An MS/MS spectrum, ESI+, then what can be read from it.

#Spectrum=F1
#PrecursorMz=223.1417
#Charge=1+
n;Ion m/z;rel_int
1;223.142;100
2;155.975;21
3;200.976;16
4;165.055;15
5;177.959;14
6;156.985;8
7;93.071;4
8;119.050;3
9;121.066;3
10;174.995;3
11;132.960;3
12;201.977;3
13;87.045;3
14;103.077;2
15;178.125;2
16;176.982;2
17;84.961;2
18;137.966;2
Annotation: The ion is C10H20N2NaO2+. Another ion of the same compound would help confirm this. RT 2.1 min.

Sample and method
Species: Homo sapiens
Instrument: Q Exactive
Study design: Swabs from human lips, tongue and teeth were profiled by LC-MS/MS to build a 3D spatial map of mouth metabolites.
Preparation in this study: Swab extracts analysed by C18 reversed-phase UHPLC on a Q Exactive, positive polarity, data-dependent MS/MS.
Material: mouth swab
Method: C18 RP-UHPLC, Q Exactive, positive mode
Project: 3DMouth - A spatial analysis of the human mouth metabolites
